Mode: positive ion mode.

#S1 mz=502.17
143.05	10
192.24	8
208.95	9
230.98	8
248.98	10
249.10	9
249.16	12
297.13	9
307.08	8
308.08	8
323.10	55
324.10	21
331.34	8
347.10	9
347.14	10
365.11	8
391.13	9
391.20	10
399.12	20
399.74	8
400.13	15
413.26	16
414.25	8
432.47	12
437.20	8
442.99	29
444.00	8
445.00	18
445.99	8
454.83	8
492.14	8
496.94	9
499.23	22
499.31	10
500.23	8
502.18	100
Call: Tentatively Cabozantinib, COc1cc2nccc(Oc3ccc(NC(=O)C4(C(=O)Nc5ccc(F)cc5)CC4)cc3)c2cc1OC (C28H24FN3O5, [M+H]+). RT 3.5 min.

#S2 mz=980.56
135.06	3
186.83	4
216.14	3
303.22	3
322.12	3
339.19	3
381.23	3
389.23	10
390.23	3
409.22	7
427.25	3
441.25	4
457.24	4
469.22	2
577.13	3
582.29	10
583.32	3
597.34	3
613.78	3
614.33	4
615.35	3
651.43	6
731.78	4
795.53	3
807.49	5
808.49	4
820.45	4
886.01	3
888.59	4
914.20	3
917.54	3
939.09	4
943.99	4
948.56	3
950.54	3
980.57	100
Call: Tentatively 001, RAD, COC1CC2CCC(C)C(O)(O2)C(=O)C(=O)N2CCCCC2C(=O)OC(C(C)CC2CCC(OCCO)C(OC)C2)CC(=O)C(C)C=C(C)C(O)C(OC)C(=O)C(C)CC(C)C=CC=CC=C1C (C53H83NO14, [M+Na]+). Confidence 0.56. RT 7.6 min.
Ranked candidates for C53H83NO14 [M+Na]+: 001, RAD, COC1CC2CCC(C)C(O)(O2)C(=O)C(=O)N2CCCCC2C(=O)OC(C(C)CC2CCC(OCCO)C(OC)C2)CC(=O)C(C)C=C(C)C(O)C(OC)C(=O)C(C)CC(C)C=CC=CC=C1C: 56%; other: 44%

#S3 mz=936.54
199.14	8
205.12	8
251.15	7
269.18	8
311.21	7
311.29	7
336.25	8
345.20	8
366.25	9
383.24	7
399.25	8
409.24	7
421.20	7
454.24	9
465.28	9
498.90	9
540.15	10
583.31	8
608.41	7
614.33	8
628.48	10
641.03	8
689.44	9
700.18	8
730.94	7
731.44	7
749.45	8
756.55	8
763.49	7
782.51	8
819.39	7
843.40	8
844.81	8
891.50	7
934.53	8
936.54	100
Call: Tentatively Rapamycin, COC1CC2CCC(C)C(O)(O2)C(=O)C(=O)N2CCCCC2C(=O)OC(C(C)CC2CCC(O)C(OC)C2)CC(=O)C(C)C=C(C)C(O)C(OC)C(=O)C(C)CC(C)C=CC=CC=C1C (C51H79NO13, [M+Na]+). Confidence 0.52. RT 7.6 min.
Ranked candidates for C51H79NO13 [M+Na]+: Rapamycin, COC1CC2CCC(C)C(O)(O2)C(=O)C(=O)N2CCCCC2C(=O)OC(C(C)CC2CCC(O)C(OC)C2)CC(=O)C(C)C=C(C)C(O)C(OC)C(=O)C(C)CC(C)C=CC=CC=C1C: 52%; other: 48%

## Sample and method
Instrument: maXis
Preparation in this study: Compounds in DMSO at 10 mM, pooled from plate wells, analysed by LC-MS/MS on a maXis qTOF.
Material: pooled drug library compounds in DMSO
Run type: standard
Extract: DMSO
Title: FDA(Selleckchemicals) NIHcollectionIandII
Repository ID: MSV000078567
